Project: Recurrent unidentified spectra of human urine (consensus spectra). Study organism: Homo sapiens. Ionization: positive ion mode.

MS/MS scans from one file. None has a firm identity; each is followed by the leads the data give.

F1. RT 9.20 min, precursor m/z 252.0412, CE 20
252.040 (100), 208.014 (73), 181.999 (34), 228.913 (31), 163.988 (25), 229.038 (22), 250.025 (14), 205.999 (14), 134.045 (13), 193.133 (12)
Mass differences fit C2H6O to 205.999. Formula: undetermined. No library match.

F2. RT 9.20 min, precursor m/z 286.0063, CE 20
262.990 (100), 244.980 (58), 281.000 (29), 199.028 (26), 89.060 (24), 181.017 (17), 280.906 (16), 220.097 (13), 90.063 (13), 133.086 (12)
Formula: undetermined. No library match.

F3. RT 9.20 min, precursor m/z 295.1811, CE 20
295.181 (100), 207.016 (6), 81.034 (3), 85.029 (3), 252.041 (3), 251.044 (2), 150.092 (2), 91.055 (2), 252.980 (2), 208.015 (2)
By mass alone: 150.092 C9H12NO+, 91.055 C7H7+, 85.029 C4H5O2+, 81.034 C5H5O+. Commonly read as 91.055 (benzyl or tropylium), though other structures fit. Formula: undetermined. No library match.

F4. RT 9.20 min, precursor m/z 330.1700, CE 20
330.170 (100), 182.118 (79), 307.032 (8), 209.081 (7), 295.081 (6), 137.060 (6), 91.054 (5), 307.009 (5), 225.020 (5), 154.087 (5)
C19H24NO4+; most likely C19H23NO4 as [M+H]+. No structure assigned.
Chance of each structure for C19H23NO4 [M+H]+: Methylecgonine cinnamate, COC(=O)C1C(OC(=O)C=Cc2ccccc2)CC2CCC1N2C (0.20); other (0.80)
Fragment ions: m/z 91.054 C7H7+; m/z 137.060 C8H9O2+; m/z 154.087 C8H12NO2+; m/z 182.118 C10H16NO2+; m/z 209.081 C11H13O4+; m/z 330.170 C19H24NO4+ (precursor)

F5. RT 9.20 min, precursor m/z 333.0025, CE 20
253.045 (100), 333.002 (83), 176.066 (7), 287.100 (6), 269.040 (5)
Mass differences fit SO3 to 253.045. Formula candidates: C10H9N2O9S+ (score 0.15, explains 47%). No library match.

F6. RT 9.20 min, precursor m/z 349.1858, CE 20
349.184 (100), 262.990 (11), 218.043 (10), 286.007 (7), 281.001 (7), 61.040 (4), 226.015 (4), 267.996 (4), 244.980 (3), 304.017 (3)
Formula: undetermined. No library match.

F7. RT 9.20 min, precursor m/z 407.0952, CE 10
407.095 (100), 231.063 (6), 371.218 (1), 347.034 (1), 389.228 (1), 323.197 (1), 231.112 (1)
C17H20NaO10+; most likely C17H20O10 as [M+Na]+. No structure assigned. This scan alone may not settle the call.
Chance of each structure for C17H20O10 [M+Na]+: O=C1CCC(Cc2ccc(OC3OC(C(=O)O)C(O)C(O)C3O)c(O)c2)O1 (0.04); O=C1CCC(Cc2cc(O)cc(OC3OC(C(=O)O)C(O)C(O)C3O)c2)O1 (0.03); COc1cc(C=CC(C)=O)c(O)cc1OC1OC(C(=O)O)C(O)C(O)C1O (0.03); other (0.90)
Fragment ions: m/z 231.063 C11H12NaO4+; m/z 407.095 C17H20NaO10+ (precursor)

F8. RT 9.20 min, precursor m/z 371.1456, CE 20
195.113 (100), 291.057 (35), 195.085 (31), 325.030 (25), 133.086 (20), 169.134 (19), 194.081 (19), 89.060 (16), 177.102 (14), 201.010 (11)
Ion formula probably C16H23N2O8+. This scan alone may not settle the call.
Fragment ions: m/z 89.060 C4H9O2+; m/z 133.086 C6H13O3+; m/z 169.134 C9H17N2O+; m/z 177.102 C10H13N2O+; m/z 194.081 C10H12NO3+; m/z 195.113 C10H15N2O2+

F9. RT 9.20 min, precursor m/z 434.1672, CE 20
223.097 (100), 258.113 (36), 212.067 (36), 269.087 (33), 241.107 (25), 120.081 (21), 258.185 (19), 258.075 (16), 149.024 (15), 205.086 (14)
By mass alone: 120.081 C8H10N+. Commonly read as 120.081 (phenylalanine immonium), though other structures fit. Formula: undetermined. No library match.

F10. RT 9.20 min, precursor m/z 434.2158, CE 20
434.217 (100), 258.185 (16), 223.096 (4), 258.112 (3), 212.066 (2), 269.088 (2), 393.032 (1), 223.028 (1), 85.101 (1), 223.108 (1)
By mass alone: 85.101 C6H13+. Formula: undetermined. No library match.

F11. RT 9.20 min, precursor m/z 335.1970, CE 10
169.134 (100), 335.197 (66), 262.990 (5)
Ion formula probably C18H27N2O4+.
Fragment ions: m/z 169.134 C9H17N2O+; m/z 335.197 C18H27N2O4+ (precursor)

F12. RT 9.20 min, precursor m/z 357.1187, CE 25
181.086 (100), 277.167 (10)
Mass differences fit C6H8O6 to 181.086. Formula candidates: C16H21O9+ (score 0.83, explains 58%). If right, neutral C16H20O9, [M+H]+. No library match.

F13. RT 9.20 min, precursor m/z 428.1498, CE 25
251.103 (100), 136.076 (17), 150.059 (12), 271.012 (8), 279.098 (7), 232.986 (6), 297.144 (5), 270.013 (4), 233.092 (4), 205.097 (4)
By mass alone: 136.076 C8H10NO+. Commonly read as 136.076 (tyrosine immonium), though other structures fit. Formula candidates: C18H26N3O7S+ (score 0.12, explains 55%). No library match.

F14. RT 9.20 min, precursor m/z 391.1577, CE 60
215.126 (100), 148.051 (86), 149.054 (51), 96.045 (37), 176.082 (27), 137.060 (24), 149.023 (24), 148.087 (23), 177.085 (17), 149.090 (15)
Mass differences fit C6H8O6 to 215.126. By mass alone: 148.087 C8H10N3+, 137.060 C8H9O2+, 96.045 C5H6NO+. Formula: undetermined. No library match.

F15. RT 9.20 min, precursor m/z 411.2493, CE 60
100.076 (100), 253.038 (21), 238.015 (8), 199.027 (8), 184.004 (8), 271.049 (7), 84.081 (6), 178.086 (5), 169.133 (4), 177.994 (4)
Ion formula probably C21H35N2O6+.
Fragment ions: m/z 84.081 C5H10N+; m/z 100.076 C5H10NO+; m/z 169.133 C9H17N2O+; m/z 178.086 C10H12NO2+

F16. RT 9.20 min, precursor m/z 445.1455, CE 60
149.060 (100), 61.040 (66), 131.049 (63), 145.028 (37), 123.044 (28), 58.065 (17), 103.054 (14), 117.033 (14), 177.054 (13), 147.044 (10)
Formula candidates: C18H25N2O11+ (score 0.76, explains 78%). If right, neutral C18H24N2O11, [M+H]+. Under C18H25N2O11+: main product ions: 177.054 C10H9O3+, 149.060 C9H9O2+, 147.044 C9H7O2+, 145.028 C9H5O2+, 131.049 C9H7O+, 123.044 C7H7O2+, 117.033 C8H5O+, 103.054 C8H7+, 58.065 C3H8N+. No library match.

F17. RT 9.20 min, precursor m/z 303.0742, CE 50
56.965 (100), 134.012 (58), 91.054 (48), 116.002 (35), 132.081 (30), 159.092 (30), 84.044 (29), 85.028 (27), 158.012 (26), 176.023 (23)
By mass alone: 159.092 C10H11N2+, 132.081 C9H10N+, 91.054 C7H7+, 85.028 C4H5O2+, 84.044 C4H6NO+. Commonly read as 159.092 (tryptophan immonium), 91.054 (benzyl or tropylium), 84.044 (glutamate or glutamine fragment), though other structures fit. Formula: undetermined. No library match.

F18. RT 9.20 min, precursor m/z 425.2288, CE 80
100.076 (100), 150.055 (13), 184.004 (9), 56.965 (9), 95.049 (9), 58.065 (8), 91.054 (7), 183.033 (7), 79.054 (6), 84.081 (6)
By mass alone: 150.055 C8H8NO2+, 100.076 C5H10NO+, 95.049 C6H7O+, 91.054 C7H7+, 84.081 C5H10N+, 79.054 C6H7+, 58.065 C3H8N+. Formula: undetermined. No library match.

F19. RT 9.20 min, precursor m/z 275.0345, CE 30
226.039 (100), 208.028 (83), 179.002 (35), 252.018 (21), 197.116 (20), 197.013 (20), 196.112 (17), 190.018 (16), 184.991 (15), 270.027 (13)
Likely metal adduct ion.

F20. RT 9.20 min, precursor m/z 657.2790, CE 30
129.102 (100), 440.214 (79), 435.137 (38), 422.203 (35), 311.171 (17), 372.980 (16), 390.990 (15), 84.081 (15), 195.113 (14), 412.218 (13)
By mass alone: 129.102 C6H13N2O+, 84.081 C5H10N+. Formula: undetermined. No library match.

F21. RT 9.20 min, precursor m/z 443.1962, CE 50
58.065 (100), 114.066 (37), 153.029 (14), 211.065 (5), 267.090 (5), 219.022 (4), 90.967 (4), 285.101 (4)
By mass alone: 114.066 C4H8N3O+, 58.065 C3H8N+. Formula: undetermined. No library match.

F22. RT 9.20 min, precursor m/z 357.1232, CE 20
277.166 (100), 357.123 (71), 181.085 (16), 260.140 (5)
Likely Cc1nc2c(cc1C(=O)N=C(N)N)CCCCC2COS(=O)(=O)O or a close isomer (C14H20N4O5S, [M+H]+).
Chance of each structure for C14H20N4O5S [M+H]+: Cc1nc2c(cc1C(=O)N=C(N)N)CCCCC2COS(=O)(=O)O (0.21); N=C(N)NCCCCNC(=O)C=Cc1ccc(OS(=O)(=O)O)cc1 (in silico) (0.04); other (0.75)
Fragment ions: m/z 181.085 C8H11N3O2+•; m/z 260.140 C14H18N3O2+ (H3NO3S lost); m/z 277.166 C14H21N4O2+ (SO3 lost); m/z 357.123 C14H21N4O5S+ (precursor)

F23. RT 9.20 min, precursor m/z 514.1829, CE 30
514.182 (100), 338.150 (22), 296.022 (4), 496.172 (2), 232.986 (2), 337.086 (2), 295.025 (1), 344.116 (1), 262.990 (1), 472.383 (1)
Mass differences fit H2O to 496.172, C6H8O6 to 338.150. Formula: undetermined. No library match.

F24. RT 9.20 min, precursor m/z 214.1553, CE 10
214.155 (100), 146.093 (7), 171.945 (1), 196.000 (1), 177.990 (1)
C10H20N3O2+; most likely C10H19N3O2 as [M+H]+. No structure assigned.
Chance of each structure for C10H19N3O2 [M+H]+: CC(C)=CCNC(N)=NCCCC(=O)O (0.05); N-(3-carboxypropyl)-N-(3-methyl-2-butenyl) guanidine, CC(C)=CCN(CCCC(=O)O)C(=N)N (0.05); other (0.90)
Fragment ions: m/z 146.093 C5H12N3O2+ (C5H8 lost); m/z 214.155 C10H20N3O2+ (precursor)

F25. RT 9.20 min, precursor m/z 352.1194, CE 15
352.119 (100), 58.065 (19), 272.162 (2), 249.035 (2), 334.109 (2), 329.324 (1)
Mass differences fit SO3 to 272.162. Formula candidates: C15H23NNaO5S+ (score 0.52, explains 88%). If right, neutral C15H23NO5S, [M+Na]+. Under C15H23NNaO5S+: assigned ions: 334.109 C15H21NNaO4S+, 272.162 C15H23NNaO2+, 58.065 C3H8N+. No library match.

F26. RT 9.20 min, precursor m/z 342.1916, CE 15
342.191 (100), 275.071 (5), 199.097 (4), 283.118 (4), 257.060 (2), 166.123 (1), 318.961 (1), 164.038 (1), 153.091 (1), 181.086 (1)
Mass differences fit C3H9N to 283.118. By mass alone: 166.123 C10H16NO+. Formula: undetermined. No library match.

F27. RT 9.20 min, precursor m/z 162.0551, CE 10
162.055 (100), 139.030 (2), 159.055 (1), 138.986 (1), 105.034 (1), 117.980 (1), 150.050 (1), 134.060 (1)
Ion formula probably C9H8NO2+.

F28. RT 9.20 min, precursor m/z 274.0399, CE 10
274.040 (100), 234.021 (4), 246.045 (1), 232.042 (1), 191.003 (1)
Reads as iron adduct ion (FeC12H14N2O2+). This scan alone may not settle the call.

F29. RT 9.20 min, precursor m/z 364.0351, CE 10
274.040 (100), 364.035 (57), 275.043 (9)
Formula: undetermined. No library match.

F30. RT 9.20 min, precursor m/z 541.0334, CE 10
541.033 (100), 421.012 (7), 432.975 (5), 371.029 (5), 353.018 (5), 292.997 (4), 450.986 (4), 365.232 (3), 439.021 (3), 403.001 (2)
Formula candidates: C19H17N4O11S2+ (score 0.29, explains 83%). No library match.

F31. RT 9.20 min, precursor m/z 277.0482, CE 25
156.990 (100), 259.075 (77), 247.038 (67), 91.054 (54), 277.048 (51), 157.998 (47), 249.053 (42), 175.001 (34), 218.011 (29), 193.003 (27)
Mass differences fit CO to 249.053, CH2O to 247.038. By mass alone: 91.054 C7H7+. Commonly read as 91.054 (benzyl or tropylium), though other structures fit. Formula: undetermined. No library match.

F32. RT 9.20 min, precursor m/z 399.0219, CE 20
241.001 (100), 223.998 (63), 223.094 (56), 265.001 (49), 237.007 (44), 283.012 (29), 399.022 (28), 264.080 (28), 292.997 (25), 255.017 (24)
Formula: undetermined. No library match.

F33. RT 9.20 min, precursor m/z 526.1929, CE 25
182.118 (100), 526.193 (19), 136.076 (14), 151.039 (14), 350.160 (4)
C24H32NO12+; most likely C24H31NO12 as [M+H]+. No structure assigned.
Fragment ions: m/z 136.076 C8H10NO+; m/z 151.039 C8H7O3+; m/z 182.118 C10H16NO2+; m/z 350.160 C18H24NO6+; m/z 526.193 C24H32NO12+ (precursor)

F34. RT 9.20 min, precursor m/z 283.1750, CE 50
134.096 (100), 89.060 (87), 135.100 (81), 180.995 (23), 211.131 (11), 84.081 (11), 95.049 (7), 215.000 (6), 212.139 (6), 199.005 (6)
By mass alone: 134.096 C9H12N+, 89.060 C4H9O2+, 84.081 C5H10N+. Commonly read as 89.060 (polyethylene glycol unit), though other structures fit. Formula: undetermined. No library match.
